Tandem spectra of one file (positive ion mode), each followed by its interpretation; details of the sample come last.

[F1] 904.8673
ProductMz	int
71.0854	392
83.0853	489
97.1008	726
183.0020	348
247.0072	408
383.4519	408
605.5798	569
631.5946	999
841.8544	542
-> Best ion formula, uncertain: C58H114NO5+.

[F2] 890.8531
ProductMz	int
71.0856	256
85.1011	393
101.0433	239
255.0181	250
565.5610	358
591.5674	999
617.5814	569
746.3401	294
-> Formula: undetermined. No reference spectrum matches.

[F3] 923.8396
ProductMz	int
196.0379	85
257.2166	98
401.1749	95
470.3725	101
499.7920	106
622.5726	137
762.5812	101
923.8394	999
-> Best ion formula, uncertain: C59H112NaO5+. Another ion of the same compound would help confirm this.

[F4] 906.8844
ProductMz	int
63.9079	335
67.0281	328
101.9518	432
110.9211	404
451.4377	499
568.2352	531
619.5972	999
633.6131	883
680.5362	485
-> Best ion formula, uncertain: C58H116NO5+. Some main peaks are unassigned, so the spectrum may be mixed.

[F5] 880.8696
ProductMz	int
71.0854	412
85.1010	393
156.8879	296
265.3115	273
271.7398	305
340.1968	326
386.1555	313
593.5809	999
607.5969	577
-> Best ion formula, uncertain: C56H114NO5+.

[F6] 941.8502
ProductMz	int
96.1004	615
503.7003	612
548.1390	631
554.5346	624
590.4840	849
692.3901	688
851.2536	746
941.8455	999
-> Composition C59H114NaO6+; not identified further. Another ion of the same compound would help confirm this. Some main peaks are unassigned, so the spectrum may be mixed.

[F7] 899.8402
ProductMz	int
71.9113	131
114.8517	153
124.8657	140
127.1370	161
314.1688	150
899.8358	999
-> Best ion formula, uncertain: C57H112NaO5+. Another ion of the same compound would help confirm this.

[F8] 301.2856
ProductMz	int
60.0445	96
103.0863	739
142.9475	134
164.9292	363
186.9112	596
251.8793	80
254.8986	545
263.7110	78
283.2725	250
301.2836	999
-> Formula: undetermined. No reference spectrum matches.

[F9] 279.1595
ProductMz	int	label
57.0700	211	C4H9+
149.0228	999	C8H5O3+
164.9293	288
167.0335	28
205.0854	20
232.9169	33
-> [M+H]+ of C16H22O4; a weak lead is Dibutyl phthalate, CCCCOC(=O)c1ccccc1C(=O)OCCCC or something close to it. Class: Benzene and substituted derivatives. Estimated probability 0.54.
Structure candidates for C16H22O4 [M+H]+, most likely first: Dibutyl phthalate, CCCCOC(=O)c1ccccc1C(=O)OCCCC (54%); Diisobutyl phthalate, CC(C)COC(=O)c1ccccc1C(=O)OCC(C)C (11%); something else (35%)

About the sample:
Species: Homo sapiens
MS platform: Thermo Q Exactive Orbitrap
Study design: Lipidomics of CWR22res prostate cancer cells comparing empty-vector control with THEM6 overexpression. Part of a study of how THEM6 shapes lipid remodelling, especially ether lipids, in castration-resistant prostate cancer. Each line was run in three biological replicates with three injection sets.
This injection: extract: butanol-methanol 1:1; genotype: empty vector control; strain: CWR22res; material: prostate cancer cells; chromatography: Reversed phase; Acquity CSH C18 (100 x 2.1mm, 1.7um)
Title: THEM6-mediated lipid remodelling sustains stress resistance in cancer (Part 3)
